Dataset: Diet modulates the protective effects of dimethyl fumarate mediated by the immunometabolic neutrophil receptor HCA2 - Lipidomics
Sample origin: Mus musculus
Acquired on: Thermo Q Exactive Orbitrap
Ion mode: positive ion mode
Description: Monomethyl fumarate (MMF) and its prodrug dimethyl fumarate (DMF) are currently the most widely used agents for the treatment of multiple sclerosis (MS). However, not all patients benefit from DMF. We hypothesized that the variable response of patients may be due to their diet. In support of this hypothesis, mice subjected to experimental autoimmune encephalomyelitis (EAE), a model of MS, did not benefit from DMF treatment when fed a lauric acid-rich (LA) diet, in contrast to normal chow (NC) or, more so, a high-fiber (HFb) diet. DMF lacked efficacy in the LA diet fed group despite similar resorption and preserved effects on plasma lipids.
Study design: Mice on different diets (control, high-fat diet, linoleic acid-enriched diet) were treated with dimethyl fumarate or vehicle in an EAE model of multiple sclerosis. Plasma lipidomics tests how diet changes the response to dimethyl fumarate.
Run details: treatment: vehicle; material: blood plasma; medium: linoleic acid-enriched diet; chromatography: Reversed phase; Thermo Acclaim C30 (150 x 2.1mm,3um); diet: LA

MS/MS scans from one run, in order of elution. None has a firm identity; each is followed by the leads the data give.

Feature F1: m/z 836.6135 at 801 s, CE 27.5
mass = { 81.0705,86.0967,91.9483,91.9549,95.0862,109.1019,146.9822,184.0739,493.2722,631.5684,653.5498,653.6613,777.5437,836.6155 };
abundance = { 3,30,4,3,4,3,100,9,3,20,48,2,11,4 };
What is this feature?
Mass differences fit C3H9N to 777.5437. Assigned ions: 777.5437 C43H79NaO8P+, 146.9822 C2H5NaO4P+, 86.0967 C5H12N+. Tentative composition C46H88NNaO8P+.

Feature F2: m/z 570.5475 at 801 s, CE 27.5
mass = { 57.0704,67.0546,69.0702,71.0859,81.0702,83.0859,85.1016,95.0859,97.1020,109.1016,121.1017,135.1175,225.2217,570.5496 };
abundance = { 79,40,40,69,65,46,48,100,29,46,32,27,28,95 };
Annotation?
Tentative formulas, best first: C35H72NO4+ (score 0.73, explains 97%). Assuming C35H72NO4+: fragment formulas: 95.0859 C7H11+, 57.0704 C4H9+. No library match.

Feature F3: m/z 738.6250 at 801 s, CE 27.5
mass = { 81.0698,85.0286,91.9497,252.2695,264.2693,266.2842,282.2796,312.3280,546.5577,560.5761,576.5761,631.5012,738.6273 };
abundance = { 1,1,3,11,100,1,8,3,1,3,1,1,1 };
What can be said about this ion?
A weak lead: HexCer 38:1;O2, C44H85NO8, [M+H-H2O]+.

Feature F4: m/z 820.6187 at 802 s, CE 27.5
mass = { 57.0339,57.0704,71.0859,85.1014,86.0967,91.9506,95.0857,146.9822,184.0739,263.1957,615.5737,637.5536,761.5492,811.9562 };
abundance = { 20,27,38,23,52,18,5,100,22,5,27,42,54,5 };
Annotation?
Mass differences fit C3H9N to 761.5492. Tentative composition C48H87NO7P+. Likely class: Glycerophospholipids. This scan alone may not settle the call.

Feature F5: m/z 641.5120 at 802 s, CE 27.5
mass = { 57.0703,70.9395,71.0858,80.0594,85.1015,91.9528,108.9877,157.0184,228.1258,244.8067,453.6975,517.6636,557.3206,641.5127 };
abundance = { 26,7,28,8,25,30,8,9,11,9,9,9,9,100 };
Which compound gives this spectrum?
Low-mass fragments fit 85.1015 C6H13+, 71.0858 C5H11+, 57.0703 C4H9+. No confident formula. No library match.

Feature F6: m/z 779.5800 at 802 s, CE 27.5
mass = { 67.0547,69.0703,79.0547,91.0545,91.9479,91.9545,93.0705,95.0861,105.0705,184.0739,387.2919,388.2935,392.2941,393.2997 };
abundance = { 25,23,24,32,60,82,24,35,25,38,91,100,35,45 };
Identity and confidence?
Tentative composition C45H81NO7P+. What was isolated is the M+1 isotope of that ion. The spectrum may be mixed.

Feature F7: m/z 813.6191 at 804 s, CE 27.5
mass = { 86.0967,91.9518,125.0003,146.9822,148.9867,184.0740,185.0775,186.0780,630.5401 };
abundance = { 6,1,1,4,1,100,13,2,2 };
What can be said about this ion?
[M+H]+ of PC 38:3, C46H86NO8P. What was isolated is the M+1 isotope of that ion.

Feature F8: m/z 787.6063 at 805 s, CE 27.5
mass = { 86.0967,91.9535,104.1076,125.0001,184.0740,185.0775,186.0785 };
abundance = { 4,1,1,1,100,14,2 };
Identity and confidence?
The ion is C44H85NO8P+. Likely class: Glycerophospholipids. What was isolated is the M+1 isotope of that ion.

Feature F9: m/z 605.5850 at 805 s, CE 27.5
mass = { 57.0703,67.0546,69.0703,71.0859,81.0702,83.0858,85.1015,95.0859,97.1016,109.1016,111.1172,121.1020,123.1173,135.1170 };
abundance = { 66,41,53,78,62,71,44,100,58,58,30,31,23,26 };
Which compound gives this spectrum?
Tentative formulas, best first: C40H77O3+ (score 0.78, explains 97%). Top candidate: [M+H]+ of C40H76O3. Assuming C40H77O3+: main product ions: 97.1016 C7H13+, 95.0859 C7H11+, 83.0858 C6H11+, 81.0702 C6H9+, 71.0859 C5H11+, 57.0703 C4H9+. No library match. The spectrum may be mixed.

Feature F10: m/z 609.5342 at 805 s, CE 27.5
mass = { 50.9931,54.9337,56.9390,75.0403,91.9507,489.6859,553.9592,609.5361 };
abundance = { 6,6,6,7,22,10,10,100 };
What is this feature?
Likely inorganic or metal-containing ion.

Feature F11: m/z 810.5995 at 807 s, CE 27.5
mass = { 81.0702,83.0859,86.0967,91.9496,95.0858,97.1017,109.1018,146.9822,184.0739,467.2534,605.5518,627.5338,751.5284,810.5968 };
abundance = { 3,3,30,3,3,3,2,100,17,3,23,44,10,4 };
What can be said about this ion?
The ion is C44H86NNaO8P+. This scan alone may not settle the call.

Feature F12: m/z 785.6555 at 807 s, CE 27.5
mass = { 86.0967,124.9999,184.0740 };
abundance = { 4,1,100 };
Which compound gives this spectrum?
Ion C45H90N2O6P+, likely [M+H]+ of C45H89N2O6P; structure open. Likely class: Sphingolipids.

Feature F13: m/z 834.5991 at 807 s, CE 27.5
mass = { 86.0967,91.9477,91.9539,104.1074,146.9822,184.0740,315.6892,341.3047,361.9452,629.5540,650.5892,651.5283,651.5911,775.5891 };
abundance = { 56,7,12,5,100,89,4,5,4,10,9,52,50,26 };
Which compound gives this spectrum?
Main product ions: 341.3047 C21H41O3+, 146.9822 C2H5NaO4P+, 104.1074 C5H14NO+, 86.0967 C5H12N+. Tentative composition C46H86NNaO8P+. Likely class: Glycerophospholipids.

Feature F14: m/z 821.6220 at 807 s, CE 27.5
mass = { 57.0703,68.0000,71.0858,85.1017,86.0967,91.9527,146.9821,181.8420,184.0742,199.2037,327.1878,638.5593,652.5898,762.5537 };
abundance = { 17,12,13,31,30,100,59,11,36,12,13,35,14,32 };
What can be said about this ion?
Mass differences fit C3H9N to 762.5537. Tentative composition C48H87NO7P+. What was isolated is the M+1 isotope of that ion.

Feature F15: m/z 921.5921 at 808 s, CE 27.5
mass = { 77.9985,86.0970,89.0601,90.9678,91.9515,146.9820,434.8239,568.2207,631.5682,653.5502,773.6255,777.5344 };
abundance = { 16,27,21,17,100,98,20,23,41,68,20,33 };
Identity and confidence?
Low-mass fragments fit 89.0601 C4H9O2+, 86.0970 C5H12N+. No confident formula. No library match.

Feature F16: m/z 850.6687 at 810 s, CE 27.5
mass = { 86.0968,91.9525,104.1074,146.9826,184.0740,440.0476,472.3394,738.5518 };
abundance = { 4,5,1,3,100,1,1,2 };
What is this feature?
Assigned ions: 184.0740 C5H15NO4P+, 86.0968 C5H12N+. Probably PC O-42:5, C50H92NO7P, as [M+H]+.

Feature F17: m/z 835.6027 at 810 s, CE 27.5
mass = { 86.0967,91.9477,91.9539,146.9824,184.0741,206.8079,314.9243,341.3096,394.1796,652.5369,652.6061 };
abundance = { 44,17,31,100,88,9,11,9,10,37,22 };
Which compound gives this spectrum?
Tentative composition C48H85NO8P+. What was isolated is the M+1 isotope of that ion.

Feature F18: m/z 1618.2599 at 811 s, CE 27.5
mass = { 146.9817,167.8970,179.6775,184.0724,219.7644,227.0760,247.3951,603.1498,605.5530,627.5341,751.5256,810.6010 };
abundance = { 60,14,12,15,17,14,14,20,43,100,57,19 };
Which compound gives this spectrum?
Tentative composition C92H176N2NaO14P2+. This ion alone may not settle the call. Much of the strong signal is not assigned to this ion.

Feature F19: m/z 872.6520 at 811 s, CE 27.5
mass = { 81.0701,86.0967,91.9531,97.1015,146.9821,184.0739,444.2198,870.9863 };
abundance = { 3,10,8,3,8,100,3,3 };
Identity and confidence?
Probably PC O-44:8, C52H90NO7P, as [M+H]+. This scan alone may not settle the call.

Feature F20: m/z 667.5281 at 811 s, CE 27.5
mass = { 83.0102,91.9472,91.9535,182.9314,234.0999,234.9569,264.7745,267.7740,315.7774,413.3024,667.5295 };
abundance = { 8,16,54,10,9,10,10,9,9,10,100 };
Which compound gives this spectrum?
Likely inorganic or metal-containing ion.

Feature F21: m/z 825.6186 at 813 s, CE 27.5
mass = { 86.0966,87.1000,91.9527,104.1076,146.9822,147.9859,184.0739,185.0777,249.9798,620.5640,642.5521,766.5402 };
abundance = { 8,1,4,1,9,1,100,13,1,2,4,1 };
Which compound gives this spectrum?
Tentative composition C47H87NO8P+. The spectrum may be mixed.

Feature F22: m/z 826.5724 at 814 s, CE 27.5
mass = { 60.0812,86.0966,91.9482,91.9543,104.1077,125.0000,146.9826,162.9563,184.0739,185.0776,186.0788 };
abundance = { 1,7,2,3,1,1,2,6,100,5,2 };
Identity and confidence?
Probably PC 36:1, C44H86NO8P, as [M+K]+. This ion alone may not settle the call. The spectrum may be mixed.

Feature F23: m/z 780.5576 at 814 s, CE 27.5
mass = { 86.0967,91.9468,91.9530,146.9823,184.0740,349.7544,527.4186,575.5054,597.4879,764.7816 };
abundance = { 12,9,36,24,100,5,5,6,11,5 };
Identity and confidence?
Ion C44H79NO8P+, likely [M+H]+ of C44H78NO8P; structure open. Likely class: Glycerophospholipids. This scan alone may not settle the call. The spectrum may be mixed.

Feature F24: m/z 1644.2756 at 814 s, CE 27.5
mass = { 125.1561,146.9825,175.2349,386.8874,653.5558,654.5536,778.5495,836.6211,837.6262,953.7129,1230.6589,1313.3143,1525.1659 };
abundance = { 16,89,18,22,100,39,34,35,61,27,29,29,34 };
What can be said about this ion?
Tentative composition C96H177N2O14P2+. This ion alone may not settle the call. Much of the strong signal is not assigned to this ion.

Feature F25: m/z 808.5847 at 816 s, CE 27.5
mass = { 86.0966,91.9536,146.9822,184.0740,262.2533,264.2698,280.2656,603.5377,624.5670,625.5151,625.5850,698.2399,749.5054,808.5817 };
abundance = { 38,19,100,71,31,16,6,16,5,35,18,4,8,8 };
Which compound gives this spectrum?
Low-mass fragments fit 86.0966 C5H12N+. No confident formula. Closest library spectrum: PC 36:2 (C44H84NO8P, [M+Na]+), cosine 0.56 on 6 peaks; too weak to name it. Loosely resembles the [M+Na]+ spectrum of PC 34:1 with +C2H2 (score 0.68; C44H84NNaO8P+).

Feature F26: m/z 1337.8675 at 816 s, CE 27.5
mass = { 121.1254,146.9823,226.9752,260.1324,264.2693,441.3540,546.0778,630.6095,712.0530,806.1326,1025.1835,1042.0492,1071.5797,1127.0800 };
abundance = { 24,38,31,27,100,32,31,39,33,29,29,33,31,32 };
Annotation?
Tentative composition C68H125N2O23+. This scan alone may not settle the call. Much of the strong signal is not assigned to this ion.

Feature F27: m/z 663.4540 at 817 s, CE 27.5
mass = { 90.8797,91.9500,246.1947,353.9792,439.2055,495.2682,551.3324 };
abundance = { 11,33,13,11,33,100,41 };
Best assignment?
Peaks explained: 551.3324 C34H48O4P+, 495.2682 C30H40O4P+, 439.2055 C26H32O4P+. [M+H]+ of C42H63O4P; probably Tris(2,4-di-tert-butylphenyl)phosphate, CC(C)(C)c1ccc(OP(=O)(Oc2ccc(C(C)(C)C)cc2C(C)(C)C)Oc2ccc(C(C)(C)C)cc2C(C)(C)C)c(C(C)(C)C)c1 or a near isomer.
Structure candidates for C42H63O4P [M+H]+, most likely first: 38% Tris(2,4-di-tert-butylphenyl)phosphate, CC(C)(C)c1ccc(OP(=O)(Oc2ccc(C(C)(C)C)cc2C(C)(C)C)Oc2ccc(C(C)(C)C)cc2C(C)(C)C)c(C(C)(C)C)c1; 4% tris(3,5-ditert-butylphenyl) phosphate, CC(C)(C)c1cc(OP(=O)(Oc2cc(C(C)(C)C)cc(C(C)(C)C)c2)Oc2cc(C(C)(C)C)cc(C(C)(C)C)c2)cc(C(C)(C)C)c1; 58% none of these

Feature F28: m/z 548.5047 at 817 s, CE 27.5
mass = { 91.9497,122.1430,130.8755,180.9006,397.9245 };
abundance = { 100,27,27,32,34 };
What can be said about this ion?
Likely inorganic or metal-containing ion.

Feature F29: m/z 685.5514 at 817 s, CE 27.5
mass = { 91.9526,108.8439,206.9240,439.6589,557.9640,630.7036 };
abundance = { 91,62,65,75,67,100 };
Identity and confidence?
Likely inorganic or metal-containing ion.
